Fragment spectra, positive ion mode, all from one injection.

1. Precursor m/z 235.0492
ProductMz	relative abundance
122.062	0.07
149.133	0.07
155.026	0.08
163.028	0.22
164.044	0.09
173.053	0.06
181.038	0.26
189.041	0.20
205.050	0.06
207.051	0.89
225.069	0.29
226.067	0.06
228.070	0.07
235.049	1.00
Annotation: Reads as metal adduct ion. Estimated probability 0.86. It comes off at 31 s.

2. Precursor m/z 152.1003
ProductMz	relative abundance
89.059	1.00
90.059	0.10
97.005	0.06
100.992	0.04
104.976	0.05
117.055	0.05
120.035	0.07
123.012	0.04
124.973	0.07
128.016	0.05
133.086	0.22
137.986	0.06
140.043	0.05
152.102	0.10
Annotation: No annotation. It comes off at 33 s.

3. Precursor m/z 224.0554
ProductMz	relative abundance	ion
81.069	0.06
97.027	0.05
116.048	0.12
141.085	0.09
162.055	1.00	C9H8NO2+ loss of CH2O3
163.058	0.21
164.044	0.05
178.052	0.07
188.068	0.06
194.942	0.10
196.945	0.05
205.158	0.06
206.041	0.07
210.151	0.06
Annotation: Ion C10H10NO5+, likely [M+H]+ of C10H9NO5; structure open. Estimated probability 0.83. It comes off at 36 s.

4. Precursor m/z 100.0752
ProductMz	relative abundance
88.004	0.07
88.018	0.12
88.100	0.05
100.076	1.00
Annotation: Best ion formula, uncertain: C5H10NO+. It comes off at 38 s.

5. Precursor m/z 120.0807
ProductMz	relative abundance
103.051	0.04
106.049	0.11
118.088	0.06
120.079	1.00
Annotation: Best ion formula, uncertain: C8H10N+. It comes off at 39 s.

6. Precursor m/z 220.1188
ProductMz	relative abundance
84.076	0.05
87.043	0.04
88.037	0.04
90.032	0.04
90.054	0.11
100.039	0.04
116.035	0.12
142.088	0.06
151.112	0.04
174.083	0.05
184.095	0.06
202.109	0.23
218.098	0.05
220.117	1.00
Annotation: The ion is C9H18NO5+. A better scan would help confirm this. It comes off at 53 s.

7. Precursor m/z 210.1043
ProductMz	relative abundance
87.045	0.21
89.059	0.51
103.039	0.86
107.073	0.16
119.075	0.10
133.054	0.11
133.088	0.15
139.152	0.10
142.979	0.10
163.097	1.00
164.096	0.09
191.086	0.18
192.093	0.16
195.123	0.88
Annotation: Neutral losses: H2O to 192.093. It comes off at 56 s.

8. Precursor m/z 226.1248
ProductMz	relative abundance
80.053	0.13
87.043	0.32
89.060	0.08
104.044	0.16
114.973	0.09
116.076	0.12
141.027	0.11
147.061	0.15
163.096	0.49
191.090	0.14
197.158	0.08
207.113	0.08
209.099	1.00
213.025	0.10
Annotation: No confident match or formula. It comes off at 60 s.

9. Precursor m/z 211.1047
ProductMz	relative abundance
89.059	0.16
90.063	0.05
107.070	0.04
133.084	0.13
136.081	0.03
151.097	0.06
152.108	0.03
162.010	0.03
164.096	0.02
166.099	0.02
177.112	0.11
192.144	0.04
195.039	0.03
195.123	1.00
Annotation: The ion is C8H16N2NaO3+. This ion alone may not settle the call. Some main peaks are unassigned, so the spectrum may be mixed. It comes off at 61 s.

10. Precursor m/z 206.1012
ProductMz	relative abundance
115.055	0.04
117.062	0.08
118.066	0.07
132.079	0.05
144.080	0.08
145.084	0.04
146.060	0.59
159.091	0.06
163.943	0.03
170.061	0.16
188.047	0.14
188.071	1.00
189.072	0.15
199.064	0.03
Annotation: Fragments with one fitting formula: 118.066 C8H8N+. It comes off at 93 s.

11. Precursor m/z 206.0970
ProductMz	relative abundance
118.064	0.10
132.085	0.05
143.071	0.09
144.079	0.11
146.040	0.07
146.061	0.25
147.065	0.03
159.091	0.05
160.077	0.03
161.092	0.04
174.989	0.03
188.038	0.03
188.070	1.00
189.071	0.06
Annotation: No annotation. It comes off at 96 s.

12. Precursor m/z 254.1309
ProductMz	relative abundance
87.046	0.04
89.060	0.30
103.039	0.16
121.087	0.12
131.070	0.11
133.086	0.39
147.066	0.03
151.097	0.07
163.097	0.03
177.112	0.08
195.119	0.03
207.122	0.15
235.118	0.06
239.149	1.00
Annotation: Unknown. It comes off at 111 s.

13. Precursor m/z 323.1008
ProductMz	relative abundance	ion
133.090	0.05
135.117	0.05
145.019	0.10
156.102	0.06
177.042	0.05
207.053	0.06
251.077	0.16
258.103	0.05
271.141	0.05
277.097	1.00	C17H13N2O2+ loss of CH2O2
278.101	0.10
295.104	0.24
300.990	0.07
323.103	0.06	C18H15N2O4+ precursor
Annotation: Ion C18H15N2O4+, likely [M+H]+ of C18H14N2O4; structure open. A better scan would help confirm this. Estimated probability 0.77. It comes off at 111 s.

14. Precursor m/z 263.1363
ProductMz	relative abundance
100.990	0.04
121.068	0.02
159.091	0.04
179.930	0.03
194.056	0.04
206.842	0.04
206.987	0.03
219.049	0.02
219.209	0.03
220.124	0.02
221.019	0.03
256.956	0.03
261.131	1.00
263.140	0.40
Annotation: Best ion formula, uncertain: C12H20N2NaO3+. This ion alone may not settle the call. It comes off at 112 s.

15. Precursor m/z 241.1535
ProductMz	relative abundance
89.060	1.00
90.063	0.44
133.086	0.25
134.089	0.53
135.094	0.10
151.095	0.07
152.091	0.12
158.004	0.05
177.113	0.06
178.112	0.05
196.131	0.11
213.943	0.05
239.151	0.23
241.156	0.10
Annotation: Best ion formula, uncertain: C12H21N2O3+. A better scan would help confirm this. It comes off at 114 s.

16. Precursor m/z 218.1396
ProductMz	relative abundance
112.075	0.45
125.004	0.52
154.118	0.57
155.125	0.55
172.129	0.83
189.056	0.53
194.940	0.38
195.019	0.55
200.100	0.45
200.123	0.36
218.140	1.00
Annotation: Best ion formula, uncertain: C10H20NO4+. It comes off at 115 s.

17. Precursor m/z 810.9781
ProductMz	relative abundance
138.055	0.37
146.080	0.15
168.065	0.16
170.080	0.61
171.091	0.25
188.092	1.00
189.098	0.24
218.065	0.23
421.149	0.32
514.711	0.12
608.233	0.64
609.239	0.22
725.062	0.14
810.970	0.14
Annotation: Fragments with one fitting formula: 171.091 C11H11N2+, 146.080 C6H12NO3+, 138.055 C7H8NO2+. It comes off at 125 s.

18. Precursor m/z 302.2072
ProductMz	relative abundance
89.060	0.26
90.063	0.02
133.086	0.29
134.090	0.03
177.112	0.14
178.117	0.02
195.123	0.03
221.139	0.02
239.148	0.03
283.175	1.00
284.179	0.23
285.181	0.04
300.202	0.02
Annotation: Reads as magnesium adduct ion (MgC16H31O2Na+). Estimated probability 0.53. It comes off at 131 s.

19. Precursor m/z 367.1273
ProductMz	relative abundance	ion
138.091	0.05	C8H12NO+
153.051	0.05
163.025	0.06
207.051	0.10
233.067	0.19	C12H11NO4+•
236.126	0.05
251.082	0.11	C15H11N2O2+
252.080	0.07	C19H10N+
277.094	0.13	C14H15NO5+•
307.066	0.05
321.078	0.05
321.123	1.00	C19H17N2O3+ loss of CH2O2
322.120	0.18
342.950	0.05
Annotation: Ion C20H19N2O5+, likely [M+H]+ of C20H18N2O5; structure open. A better scan would help confirm this. Estimated probability 0.74. It comes off at 132 s.

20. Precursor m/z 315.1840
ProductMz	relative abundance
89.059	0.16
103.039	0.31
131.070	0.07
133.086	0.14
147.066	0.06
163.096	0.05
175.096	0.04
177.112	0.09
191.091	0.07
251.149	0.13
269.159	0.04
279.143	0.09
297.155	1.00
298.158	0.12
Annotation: Reads as magnesium adduct ion (MgC15H31O3S+). Estimated probability 0.50. It comes off at 133 s.

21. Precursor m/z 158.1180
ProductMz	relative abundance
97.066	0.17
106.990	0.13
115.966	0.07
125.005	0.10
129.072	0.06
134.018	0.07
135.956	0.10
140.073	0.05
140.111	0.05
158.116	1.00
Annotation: Best ion formula, uncertain: C8H16NO2+. It comes off at 137 s.

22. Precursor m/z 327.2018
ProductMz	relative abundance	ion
89.060	0.93	C4H9O2+ from *CCOCCO
133.085	0.67
177.080	0.05
177.116	0.22
178.115	0.05
187.073	0.04
221.138	0.11	C10H21O5+ from *CCOCCOCCOCCOCCO
239.149	0.08	C10H23O6+ from *OCCOCCOCCOCCOCCO
284.174	0.04
285.293	0.05
299.059	0.04
309.134	0.04
320.152	0.05
327.202	1.00	C14H31O8+ precursor
Annotation: heptaethylene glycol, OCCOCCOCCOCCOCCOCCOCCO; C14H30O8, [M+H]+. No standard was run. Likely class: Organooxygen compounds. A better scan would help confirm this. Estimated probability 0.92. It comes off at 140 s.
Structure candidates for C14H30O8 [M+H]+, most likely first: 0.92 heptaethylene glycol, OCCOCCOCCOCCOCCOCCOCCO | 0.08 other

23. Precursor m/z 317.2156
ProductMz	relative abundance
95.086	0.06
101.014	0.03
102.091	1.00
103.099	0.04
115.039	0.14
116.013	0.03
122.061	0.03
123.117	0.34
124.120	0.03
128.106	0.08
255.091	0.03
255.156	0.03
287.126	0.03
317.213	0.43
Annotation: Fragments with one fitting formula: 123.117 C9H15+, 115.039 C5H7O3+, 95.086 C7H11+. It comes off at 140 s.

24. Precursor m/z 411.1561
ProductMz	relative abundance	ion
163.029	0.09
181.039	0.06
189.041	0.13	C10H7NO3+•
190.043	0.05
207.057	0.12
233.074	0.10
251.078	0.16	C12H13NO5+•
317.006	0.07
321.112	0.10	C20H17O4+ loss of C2H6N2O2
365.147	1.00	C21H21N2O4+ loss of CH2O2
366.155	0.24	C21H22N2O4+•
376.041	0.05
409.113	0.07
409.264	0.12
Annotation: Ion C22H23N2O6+, likely [M+H]+ of C22H22N2O6; structure open. A better scan would help confirm this. Estimated probability 0.73. It comes off at 142 s.
Structure candidates for C22H22N2O6 [M+H]+, most likely first: 0.14 COc1cccc(C2NC(Cc3ccccc3)(C(=O)O)C3C(=O)N(C)C(=O)C23)c1O | 0.13 CCC1(C(=O)O)NC(c2cccc(OC)c2O)C2C(=O)N(c3ccccc3)C(=O)C21 | 0.03 COc1cccc(C2NC(C)(C(=O)O)C3C(=O)N(Cc4ccccc4)C(=O)C23)c1O | 0.03 COc1ccc(C2NC(C)(C(=O)O)C3C(=O)N(Cc4ccccc4)C(=O)C23)c(O)c1 | 0.67 other

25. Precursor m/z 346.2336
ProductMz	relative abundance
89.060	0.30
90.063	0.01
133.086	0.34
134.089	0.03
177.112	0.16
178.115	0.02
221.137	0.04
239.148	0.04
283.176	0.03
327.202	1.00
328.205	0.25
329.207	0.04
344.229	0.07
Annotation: Fragments with one fitting formula: 89.060 C4H9O2+. Possible markers: 89.060 (polyethylene glycol unit). It comes off at 142 s.

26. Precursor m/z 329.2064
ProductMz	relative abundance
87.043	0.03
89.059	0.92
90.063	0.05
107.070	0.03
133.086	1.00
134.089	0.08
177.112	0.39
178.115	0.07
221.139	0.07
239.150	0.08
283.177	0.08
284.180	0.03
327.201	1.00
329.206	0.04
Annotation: Fragments with one fitting formula: 89.059 C4H9O2+. Possible markers: 89.059 (polyethylene glycol unit). It comes off at 142 s.

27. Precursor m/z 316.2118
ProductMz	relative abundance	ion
102.091	0.68	C5H12NO+
115.038	0.04
123.117	0.24	C9H15+
128.107	0.06	C7H14NO+
129.097	0.04
183.076	0.03
184.170	0.06	C11H22NO+
221.056	0.03
230.884	0.03
254.137	0.03
259.956	0.03
282.951	0.03
295.133	0.03
316.212	1.00	C16H30NO5+ precursor
Annotation: Best ion formula, uncertain: C16H30NO5+. Estimated probability 0.60. It comes off at 142 s.
Structure candidates for C16H29NO5 [M+H]+, most likely first: 0.38 COC(=O)CCC(=O)OCCN1C(C)(C)CC(O)CC1(C)C | 0.62 other

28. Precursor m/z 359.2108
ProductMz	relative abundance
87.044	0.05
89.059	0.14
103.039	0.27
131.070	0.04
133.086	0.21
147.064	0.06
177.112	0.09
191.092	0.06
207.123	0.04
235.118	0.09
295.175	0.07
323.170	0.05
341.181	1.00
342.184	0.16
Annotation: Reads as magnesium adduct ion (MgC17H35O4S+). Estimated probability 0.81. It comes off at 143 s.

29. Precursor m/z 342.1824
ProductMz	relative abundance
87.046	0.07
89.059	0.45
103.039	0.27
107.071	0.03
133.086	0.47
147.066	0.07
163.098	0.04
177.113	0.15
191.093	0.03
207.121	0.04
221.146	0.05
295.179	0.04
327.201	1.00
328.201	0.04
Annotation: Reads as magnesium adduct ion (MgC18H28N3S+). Estimated probability 0.64. It comes off at 145 s.

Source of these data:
Source: Homo sapiens
Acquired on: maXis
Preparation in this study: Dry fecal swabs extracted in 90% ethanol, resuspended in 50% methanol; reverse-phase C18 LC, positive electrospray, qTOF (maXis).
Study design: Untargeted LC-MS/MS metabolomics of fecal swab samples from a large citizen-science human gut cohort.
Material: feces
Clinical group: healthy
Extract: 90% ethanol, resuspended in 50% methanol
Project: AmericanGut3K dataset
Tags: Fecal
Accession: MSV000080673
